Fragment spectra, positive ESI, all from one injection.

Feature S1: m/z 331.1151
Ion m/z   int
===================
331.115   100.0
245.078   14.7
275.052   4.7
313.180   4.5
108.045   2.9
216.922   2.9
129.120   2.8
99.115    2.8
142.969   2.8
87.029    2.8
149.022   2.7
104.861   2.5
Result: Tentative composition C16H20NaO6+. Elutes at 14.5 min.

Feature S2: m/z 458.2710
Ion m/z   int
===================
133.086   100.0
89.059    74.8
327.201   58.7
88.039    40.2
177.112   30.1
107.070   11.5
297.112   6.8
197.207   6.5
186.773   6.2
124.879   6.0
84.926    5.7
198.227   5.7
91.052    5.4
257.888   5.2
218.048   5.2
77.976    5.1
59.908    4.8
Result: Low-mass fragments fit 133.086 C6H13O3+, 107.070 C4H11O3+, 89.059 C4H9O2+, 88.039 C3H6NO2+. Possible markers: 133.086 (polyethylene glycol unit), 89.059 (polyethylene glycol unit). Elutes at 5.4 min.

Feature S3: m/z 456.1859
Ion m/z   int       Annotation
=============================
235.096   100.0     C13H15O4+
149.023   64.4      C8H5O3+
69.070    11.9      C5H9+
238.942   9.5
89.059    9.3       C4H9O2+
103.069   6.3
177.120   6.3
356.778   6.2
110.075   6.1
185.803   6.1
148.919   5.8
337.878   5.7
77.057    5.7
312.229   5.7
85.006    5.7
89.087    5.3
99.959    5.2
50.034    5.1
Result: Tentative composition C21H30NO10+. (p = 0.70). Elutes at 12.3 min.

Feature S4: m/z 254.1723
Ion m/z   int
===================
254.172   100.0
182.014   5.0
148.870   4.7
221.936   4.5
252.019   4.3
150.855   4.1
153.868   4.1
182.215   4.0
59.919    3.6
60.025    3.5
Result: Composition C12H25NNaO3+; not identified further. Another ion of the same compound would help confirm this. Elutes at 10.0 min.

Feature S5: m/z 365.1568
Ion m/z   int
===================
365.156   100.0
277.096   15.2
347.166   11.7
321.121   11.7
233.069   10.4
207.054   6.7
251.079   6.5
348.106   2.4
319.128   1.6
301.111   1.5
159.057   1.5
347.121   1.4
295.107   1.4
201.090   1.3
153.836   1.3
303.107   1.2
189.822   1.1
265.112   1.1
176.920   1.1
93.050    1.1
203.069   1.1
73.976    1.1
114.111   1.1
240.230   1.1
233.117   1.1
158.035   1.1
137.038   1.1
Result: Composition C14H30KO8+; not identified further. Another ion of the same compound would help confirm this. Elutes at 4.5 min.

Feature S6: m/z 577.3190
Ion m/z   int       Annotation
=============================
505.298   100.0
577.319   54.8      C26H50NaO12+ (precursor)
447.296   13.1
519.314   10.4      C24H48NaO10+ loss of C2H2O2
331.170   3.3
Result: Likely formula C26H50O12 ([M+Na]+, ion C26H50NaO12+). (p = 0.75). Elutes at 13.7 min.
Ranked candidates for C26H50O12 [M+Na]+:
  CCCCCCC(=O)OCCOCCOCCOCCOCCOCCOCCOCCOCCC(=O)O: 10%
  CCCCCCCC(=O)OCCOCCOCCOCCOCCOCCOCCOCCOCC(=O)O: 3%
  none of these: 87%

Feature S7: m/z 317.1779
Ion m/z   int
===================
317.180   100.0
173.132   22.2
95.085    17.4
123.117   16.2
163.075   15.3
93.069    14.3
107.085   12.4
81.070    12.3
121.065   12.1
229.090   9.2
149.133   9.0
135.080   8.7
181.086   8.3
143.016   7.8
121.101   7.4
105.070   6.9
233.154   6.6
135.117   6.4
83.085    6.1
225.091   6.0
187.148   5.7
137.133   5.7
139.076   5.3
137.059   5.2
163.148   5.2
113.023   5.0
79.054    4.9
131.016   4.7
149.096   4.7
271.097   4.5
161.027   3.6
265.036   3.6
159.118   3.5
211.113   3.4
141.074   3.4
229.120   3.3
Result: Ranked ion formulas (unconfirmed): C16H29O4S+, score 0.26; C19H26ClN2+, score 0.15. Low-mass fragments fit 173.132 C13H17+, 163.148 C12H19+, 123.117 C9H15+, 121.101 C9H13+, 113.023 C5H5O3+, 107.085 C8H11+, 105.070 C8H9+, 95.085 C7H11+, 93.069 C7H9+, 83.085 C6H11+, 81.070 C6H9+, 79.054 C6H7+. Elutes at 4.9 min.

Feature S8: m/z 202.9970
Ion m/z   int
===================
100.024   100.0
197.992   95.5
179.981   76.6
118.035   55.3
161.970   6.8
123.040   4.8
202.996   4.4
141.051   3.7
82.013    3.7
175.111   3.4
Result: Likely magnesium adduct ion: MgC4H7N2O4S+. (p = 0.50). Elutes at 0.9 min.

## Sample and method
Source given for the study: environmental samples
MS platform: Q Exactive
Preparation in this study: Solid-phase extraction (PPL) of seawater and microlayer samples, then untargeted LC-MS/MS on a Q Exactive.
Sample metadata: material: sea surface microlayer; extract: solid-phase extraction (PPL); setting: seaspray mesocosm
Title: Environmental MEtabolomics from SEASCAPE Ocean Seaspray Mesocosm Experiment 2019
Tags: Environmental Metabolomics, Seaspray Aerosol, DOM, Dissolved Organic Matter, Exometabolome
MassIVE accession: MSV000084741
